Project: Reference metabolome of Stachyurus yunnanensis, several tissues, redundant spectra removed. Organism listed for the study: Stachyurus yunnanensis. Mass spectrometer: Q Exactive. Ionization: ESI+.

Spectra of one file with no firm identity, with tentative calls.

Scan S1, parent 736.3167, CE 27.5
55.0187 0.07 [C3H3O+]
57.0343 0.07 [C3H5O+]
73.0291 0.10 [C3H5O2+]
91.0548 0.05 [C7H7+]
103.0549 0.06 [C8H7+]
107.0493 0.10 [C7H7O+]
119.0494 0.04 [C8H7O+]
121.0649 0.05 [C8H9O+]
129.0699 0.13 [C10H9+]
131.0494 0.12 [C9H7O+]
137.0595 0.38 [C8H9O2+]
145.0648 0.05 [C10H9O+]
147.0439 0.05 [C9H7O2+]
149.0597 0.09 [C9H9O2+]
151.0752 0.06 [C9H11O2+]
153.0181 0.14 [C7H5O4+]
157.0650 0.13 [C11H9O+]
161.0597 0.05 [C10H9O2+]
163.0752 0.09 [C10H11O2+]
167.0701 0.56 [C9H11O3+]
174.0677 0.07
175.0755 0.08 [C11H11O2+]
177.0544 0.27 [C10H9O3+]
181.0493 0.27 [C9H9O4+]
189.0909 0.21 [C12H13O2+]
209.0808 0.12 [C11H13O4+]
217.0863 0.09 [C13H13O3+]
219.1011 0.24 [C13H15O3+]
249.0913 0.05 [C17H13O2+]
277.0343 0.08 [C13H9O7+]
321.1106 0.05
339.1206 0.05
359.1476 0.06
371.1485 1.00 [C21H23O6+]
389.1586 0.19 [C21H25O7+]
521.2003 0.23
Result: Best ion formula, uncertain: C36H50NO15+.

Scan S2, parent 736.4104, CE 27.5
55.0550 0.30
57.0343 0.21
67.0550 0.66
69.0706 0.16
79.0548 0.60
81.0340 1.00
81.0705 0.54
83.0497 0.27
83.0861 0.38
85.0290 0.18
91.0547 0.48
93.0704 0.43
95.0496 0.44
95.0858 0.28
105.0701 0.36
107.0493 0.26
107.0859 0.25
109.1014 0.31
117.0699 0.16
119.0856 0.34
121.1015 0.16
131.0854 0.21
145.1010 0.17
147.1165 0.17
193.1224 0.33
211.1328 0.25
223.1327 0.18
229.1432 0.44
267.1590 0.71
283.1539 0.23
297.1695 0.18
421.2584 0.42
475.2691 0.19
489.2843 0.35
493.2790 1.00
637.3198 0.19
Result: Small ions: 147.1165 C11H15+, 145.1010 C11H13+, 131.0854 C10H11+, 121.1015 C9H13+, 119.0856 C9H11+, 117.0699 C9H9+, 109.1014 C8H13+, 107.0859 C8H11+, 107.0493 C7H7O+, 105.0701 C8H9+, 95.0858 C7H11+, 95.0496 C6H7O+, 93.0704 C7H9+, 91.0547 C7H7+, 85.0290 C4H5O2+, 83.0861 C6H11+, 83.0497 C5H7O+, 81.0705 C6H9+, 81.0340 C5H5O+, 79.0548 C6H7+, 69.0706 C5H9+, 67.0550 C5H7+. Commonly read as 91.0547 (benzyl or tropylium), though other structures fit. No formula scored well. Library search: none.

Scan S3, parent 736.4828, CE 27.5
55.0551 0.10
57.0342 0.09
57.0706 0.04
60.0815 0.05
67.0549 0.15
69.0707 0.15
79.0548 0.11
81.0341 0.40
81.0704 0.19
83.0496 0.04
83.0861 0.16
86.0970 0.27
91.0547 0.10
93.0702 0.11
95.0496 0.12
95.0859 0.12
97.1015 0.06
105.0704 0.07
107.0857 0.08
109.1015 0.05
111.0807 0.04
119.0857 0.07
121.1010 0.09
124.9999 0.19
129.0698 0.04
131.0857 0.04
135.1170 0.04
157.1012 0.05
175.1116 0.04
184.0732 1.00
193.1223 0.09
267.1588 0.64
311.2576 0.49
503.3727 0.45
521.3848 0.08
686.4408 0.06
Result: Small ions: 121.1010 C9H13+, 119.0857 C9H11+, 109.1015 C8H13+, 107.0857 C8H11+, 105.0704 C8H9+, 97.1015 C7H13+, 95.0859 C7H11+, 95.0496 C6H7O+, 93.0702 C7H9+, 91.0547 C7H7+, 86.0970 C5H12N+, 83.0861 C6H11+, 81.0704 C6H9+, 81.0341 C5H5O+, 79.0548 C6H7+, 67.0549 C5H7+. Candidate ion formulas, none certain: C41H72NO6P2+, score 0.25. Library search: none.

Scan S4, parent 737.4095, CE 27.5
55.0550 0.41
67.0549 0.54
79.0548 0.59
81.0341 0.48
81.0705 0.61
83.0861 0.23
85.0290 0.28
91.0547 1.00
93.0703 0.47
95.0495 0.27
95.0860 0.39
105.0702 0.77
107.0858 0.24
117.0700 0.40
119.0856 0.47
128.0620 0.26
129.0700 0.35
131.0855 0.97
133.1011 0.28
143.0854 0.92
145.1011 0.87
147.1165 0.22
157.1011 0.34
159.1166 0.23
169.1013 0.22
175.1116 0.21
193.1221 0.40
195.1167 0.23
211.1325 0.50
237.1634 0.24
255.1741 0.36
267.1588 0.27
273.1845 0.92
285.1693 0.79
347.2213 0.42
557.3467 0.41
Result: Mass differences fit C6H12O6 to 557.3467. Small ions: 169.1013 C13H13+, 159.1166 C12H15+, 157.1011 C12H13+, 147.1165 C11H15+, 145.1011 C11H13+, 143.0854 C11H11+, 133.1011 C10H13+, 131.0855 C10H11+, 129.0700 C10H9+, 119.0856 C9H11+, 117.0700 C9H9+, 107.0858 C8H11+, 105.0702 C8H9+, 95.0860 C7H11+, 95.0495 C6H7O+, 93.0703 C7H9+, 91.0547 C7H7+, 85.0290 C4H5O2+, 83.0861 C6H11+, 81.0705 C6H9+, 81.0341 C5H5O+, 79.0548 C6H7+, 67.0549 C5H7+. Commonly read as 91.0547 (benzyl or tropylium), though other structures fit. Candidate ion formulas, none certain: C39H61O13+, score 0.49; C32H66O16P+, score 0.10. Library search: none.

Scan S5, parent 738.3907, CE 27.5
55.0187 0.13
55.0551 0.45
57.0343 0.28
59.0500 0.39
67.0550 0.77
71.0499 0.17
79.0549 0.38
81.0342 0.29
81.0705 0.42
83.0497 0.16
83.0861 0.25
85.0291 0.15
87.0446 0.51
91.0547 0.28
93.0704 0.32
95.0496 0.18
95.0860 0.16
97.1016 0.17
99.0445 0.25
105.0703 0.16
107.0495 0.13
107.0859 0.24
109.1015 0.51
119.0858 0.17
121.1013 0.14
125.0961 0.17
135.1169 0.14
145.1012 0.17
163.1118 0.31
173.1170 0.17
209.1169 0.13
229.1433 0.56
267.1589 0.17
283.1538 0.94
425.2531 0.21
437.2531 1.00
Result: Small ions: 163.1118 C11H15O+, 145.1012 C11H13+, 135.1169 C10H15+, 125.0961 C8H13O+, 121.1013 C9H13+, 119.0858 C9H11+, 109.1015 C8H13+, 107.0859 C8H11+, 107.0495 C7H7O+, 105.0703 C8H9+, 99.0445 C5H7O2+, 97.1016 C7H13+, 95.0860 C7H11+, 95.0496 C6H7O+, 93.0704 C7H9+, 91.0547 C7H7+, 87.0446 C4H7O2+, 85.0291 C4H5O2+, 83.0861 C6H11+, 83.0497 C5H7O+, 81.0705 C6H9+, 81.0342 C5H5O+, 79.0549 C6H7+, 71.0499 C4H7O+. Commonly read as 91.0547 (benzyl or tropylium), though other structures fit. No formula scored well. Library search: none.

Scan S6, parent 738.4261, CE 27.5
55.0551 0.19 [C4H7+]
57.0343 0.16 [C3H5O+]
67.0550 0.31 [C5H7+]
69.0706 0.08 [C5H9+]
71.0499 0.07 [C4H7O+]
79.0549 0.32 [C6H7+]
81.0341 1.00 [C5H5O+]
81.0705 0.26 [C6H9+]
83.0498 0.19 [C5H7O+]
83.0861 0.27 [C6H11+]
85.0290 0.25 [C4H5O2+]
91.0547 0.46 [C7H7+]
93.0703 0.23 [C7H9+]
95.0496 0.36 [C6H7O+]
95.0860 0.13 [C7H11+]
105.0702 0.29 [C8H9+]
107.0494 0.12 [C7H7O+]
107.0862 0.08 [C8H11+]
111.0808 0.12 [C7H11O+]
119.0857 0.28 [C9H11+]
121.1015 0.15 [C9H13+]
129.0701 0.15 [C10H9+]
131.0855 0.19 [C10H11+]
133.1012 0.17 [C10H13+]
147.1169 0.24 [C11H15+]
157.1011 0.23 [C12H13+]
175.1117 0.16 [C12H15O+]
193.1223 0.48 [C12H17O2+]
211.1327 0.56 [C12H19O3+]
267.1589 0.64 [C15H23O4+]
285.1693 0.34 [C15H25O5+]
429.2136 0.08 [C21H33O9+]
459.2736 0.46
477.2845 0.46
495.2945 0.59
639.3359 0.18 [C33H51O12+ (loss of C2H13NO3)]
Result: Ion C35H64NO15+, likely [M+NH4]+ of C35H60O15; structure open.

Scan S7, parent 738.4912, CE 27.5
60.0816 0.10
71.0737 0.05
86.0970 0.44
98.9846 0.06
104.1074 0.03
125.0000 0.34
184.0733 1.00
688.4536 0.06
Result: Candidate ion formulas, none certain: C37H73NO11P+, score 0.52; C42H69NNaO8+, score 0.09. If C37H73NO11P+: fragment formulas: 688.4536 C36H67NO9P+, 184.0733 C5H15NO4P+, 125.0000 C2H6O4P+, 98.9846 H4O4P+, 86.0970 C5H12N+, 60.0816 C3H10N+. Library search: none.

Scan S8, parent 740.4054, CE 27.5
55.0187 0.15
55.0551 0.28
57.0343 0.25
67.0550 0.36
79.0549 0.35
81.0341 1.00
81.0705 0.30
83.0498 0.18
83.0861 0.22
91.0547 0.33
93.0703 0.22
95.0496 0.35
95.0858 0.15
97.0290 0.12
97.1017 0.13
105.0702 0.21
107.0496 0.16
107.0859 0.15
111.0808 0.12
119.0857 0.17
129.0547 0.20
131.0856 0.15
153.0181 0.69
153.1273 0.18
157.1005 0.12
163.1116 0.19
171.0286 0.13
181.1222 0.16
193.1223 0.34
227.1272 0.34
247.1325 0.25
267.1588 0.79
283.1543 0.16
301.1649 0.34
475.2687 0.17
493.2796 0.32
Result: Small ions: 153.1273 C10H17O+, 131.0856 C10H11+, 129.0547 C6H9O3+, 119.0857 C9H11+, 111.0808 C7H11O+, 107.0859 C8H11+, 107.0496 C7H7O+, 105.0702 C8H9+, 97.1017 C7H13+, 97.0290 C5H5O2+, 95.0858 C7H11+, 95.0496 C6H7O+, 93.0703 C7H9+, 91.0547 C7H7+, 83.0861 C6H11+, 83.0498 C5H7O+, 81.0705 C6H9+, 81.0341 C5H5O+, 79.0549 C6H7+. Commonly read as 91.0547 (benzyl or tropylium), though other structures fit. No formula scored well. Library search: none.

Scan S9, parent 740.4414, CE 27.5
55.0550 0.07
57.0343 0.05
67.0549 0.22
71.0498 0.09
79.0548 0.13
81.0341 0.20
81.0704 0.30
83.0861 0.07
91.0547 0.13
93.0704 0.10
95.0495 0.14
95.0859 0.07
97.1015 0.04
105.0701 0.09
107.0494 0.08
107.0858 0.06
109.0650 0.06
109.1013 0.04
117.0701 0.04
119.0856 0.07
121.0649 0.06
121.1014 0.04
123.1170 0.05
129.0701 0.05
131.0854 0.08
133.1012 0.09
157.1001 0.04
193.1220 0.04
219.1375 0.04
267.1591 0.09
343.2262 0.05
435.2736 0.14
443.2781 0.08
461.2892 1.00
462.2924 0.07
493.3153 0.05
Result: Small ions: 133.1012 C10H13+, 131.0854 C10H11+, 121.0649 C8H9O+, 119.0856 C9H11+, 109.0650 C7H9O+, 107.0858 C8H11+, 107.0494 C7H7O+, 105.0701 C8H9+, 95.0859 C7H11+, 95.0495 C6H7O+, 93.0704 C7H9+, 91.0547 C7H7+, 83.0861 C6H11+, 81.0704 C6H9+, 81.0341 C5H5O+, 79.0548 C6H7+, 71.0498 C4H7O+, 67.0549 C5H7+. Candidate ion formulas, none certain: C39H68NO8P2+, score 0.23. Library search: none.

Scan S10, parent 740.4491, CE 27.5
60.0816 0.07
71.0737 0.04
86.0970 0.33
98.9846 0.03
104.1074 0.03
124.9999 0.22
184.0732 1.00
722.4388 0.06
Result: Candidate ion formulas, none certain: C39H67NO10P+, score 0.85. Top candidate: [M+H]+ of C39H66NO10P. If C39H67NO10P+: fragment formulas: 722.4388 C39H65NO9P+, 184.0732 C5H15NO4P+, 124.9999 C2H6O4P+, 86.0970 C5H12N+, 60.0816 C3H10N+. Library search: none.

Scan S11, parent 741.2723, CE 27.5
70.9420 0.01
95.0110 0.01 [C3H4NaO2+]
109.1016 0.01 [C8H13+]
113.0213 0.01 [C3H6NaO3+]
118.9106 0.01
127.0372 0.01 [C4H8NaO3+]
137.0211 0.01 [C5H6NaO3+]
137.0601 0.01 [C8H9O2+]
153.0184 0.01 [C7H5O4+]
155.0315 0.06 [C5H8NaO4+]
176.0994 0.01
185.0577 0.01 [C10H10NaO2+]
285.1853 0.01 [C19H25O2+]
341.7026 0.01
365.1334 0.01 [C29H17+]
367.1167 0.01
379.1151 0.02 [C20H20NaO6+]
381.1338 0.01 [C22H21O6+]
382.1394 0.02 [C20H23NaO6+•]
383.1465 0.01 [C20H24NaO6+]
394.1393 0.03 [C21H23NaO6+•]
397.1249 0.05 [C20H22NaO7+]
411.1396 0.01
412.1489 0.07 [C21H25NaO7+•]
413.1563 0.02 [C21H26NaO7+]
741.2719 1.00 [C36H46NaO15+ precursor]
Result: Ion C36H46NaO15+, likely [M+Na]+ of C36H46O15; structure open.

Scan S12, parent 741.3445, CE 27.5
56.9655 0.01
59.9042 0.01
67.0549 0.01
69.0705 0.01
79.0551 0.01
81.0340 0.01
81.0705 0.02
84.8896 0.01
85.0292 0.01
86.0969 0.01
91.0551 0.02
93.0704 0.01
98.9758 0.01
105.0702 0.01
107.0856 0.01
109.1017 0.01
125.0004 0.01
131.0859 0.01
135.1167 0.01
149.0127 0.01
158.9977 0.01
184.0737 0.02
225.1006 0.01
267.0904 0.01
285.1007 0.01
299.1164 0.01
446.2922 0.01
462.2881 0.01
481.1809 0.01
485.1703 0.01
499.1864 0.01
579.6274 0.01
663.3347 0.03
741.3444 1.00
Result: Small ions: 135.1167 C10H15+, 131.0859 C10H11+, 109.1017 C8H13+, 107.0856 C8H11+, 105.0702 C8H9+, 93.0704 C7H9+, 86.0969 C5H12N+, 85.0292 C4H5O2+, 81.0705 C6H9+, 81.0340 C5H5O+, 69.0705 C5H9+, 67.0549 C5H7+. No formula scored well. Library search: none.

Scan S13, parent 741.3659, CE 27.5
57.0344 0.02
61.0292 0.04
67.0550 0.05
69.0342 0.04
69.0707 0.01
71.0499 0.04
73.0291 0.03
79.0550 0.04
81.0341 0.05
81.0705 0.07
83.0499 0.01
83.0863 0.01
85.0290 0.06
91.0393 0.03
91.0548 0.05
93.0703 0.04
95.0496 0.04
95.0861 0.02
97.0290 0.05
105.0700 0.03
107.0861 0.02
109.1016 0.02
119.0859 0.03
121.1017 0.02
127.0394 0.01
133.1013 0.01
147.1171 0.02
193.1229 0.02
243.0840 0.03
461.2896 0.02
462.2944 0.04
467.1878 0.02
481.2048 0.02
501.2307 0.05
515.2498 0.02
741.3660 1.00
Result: Small ions: 147.1171 C11H15+, 133.1013 C10H13+, 127.0394 C6H7O3+, 121.1017 C9H13+, 119.0859 C9H11+, 109.1016 C8H13+, 107.0861 C8H11+, 105.0700 C8H9+, 97.0290 C5H5O2+, 95.0861 C7H11+, 95.0496 C6H7O+, 93.0703 C7H9+, 91.0548 C7H7+, 91.0393 C3H7O3+, 85.0290 C4H5O2+, 83.0863 C6H11+, 83.0499 C5H7O+, 81.0705 C6H9+, 81.0341 C5H5O+, 79.0550 C6H7+, 73.0291 C3H5O2+, 71.0499 C4H7O+, 69.0342 C4H5O+, 67.0550 C5H7+. Commonly read as 91.0548 (benzyl or tropylium), though other structures fit. No formula scored well. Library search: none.

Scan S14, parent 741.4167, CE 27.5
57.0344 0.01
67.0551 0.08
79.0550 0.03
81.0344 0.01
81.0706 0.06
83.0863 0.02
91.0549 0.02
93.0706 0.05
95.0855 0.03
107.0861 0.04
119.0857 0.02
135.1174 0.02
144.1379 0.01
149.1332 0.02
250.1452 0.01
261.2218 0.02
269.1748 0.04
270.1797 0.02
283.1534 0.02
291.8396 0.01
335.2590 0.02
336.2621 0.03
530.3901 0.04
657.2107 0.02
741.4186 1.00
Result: Small ions: 149.1332 C11H17+, 135.1174 C10H15+, 119.0857 C9H11+, 107.0861 C8H11+, 95.0855 C7H11+, 93.0706 C7H9+, 91.0549 C7H7+, 81.0706 C6H9+. Commonly read as 91.0549 (benzyl or tropylium), though other structures fit. No formula scored well. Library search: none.

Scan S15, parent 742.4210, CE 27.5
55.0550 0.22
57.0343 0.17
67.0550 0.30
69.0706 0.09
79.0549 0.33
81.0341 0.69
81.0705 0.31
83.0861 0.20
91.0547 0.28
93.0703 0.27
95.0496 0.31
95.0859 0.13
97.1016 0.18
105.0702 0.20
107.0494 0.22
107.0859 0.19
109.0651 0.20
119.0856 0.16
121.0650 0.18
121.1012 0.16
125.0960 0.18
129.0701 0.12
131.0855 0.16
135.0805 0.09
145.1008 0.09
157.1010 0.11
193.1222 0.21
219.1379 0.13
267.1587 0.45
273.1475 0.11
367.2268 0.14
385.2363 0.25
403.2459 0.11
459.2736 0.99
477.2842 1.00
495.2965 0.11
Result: Small ions: 157.1010 C12H13+, 145.1008 C11H13+, 135.0805 C9H11O+, 131.0855 C10H11+, 129.0701 C10H9+, 125.0960 C8H13O+, 121.1012 C9H13+, 121.0650 C8H9O+, 119.0856 C9H11+, 109.0651 C7H9O+, 107.0859 C8H11+, 107.0494 C7H7O+, 105.0702 C8H9+, 97.1016 C7H13+, 95.0859 C7H11+, 95.0496 C6H7O+, 93.0703 C7H9+, 91.0547 C7H7+, 83.0861 C6H11+, 81.0705 C6H9+, 81.0341 C5H5O+, 79.0549 C6H7+, 67.0550 C5H7+. Commonly read as 91.0547 (benzyl or tropylium), though other structures fit. No formula scored well. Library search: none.
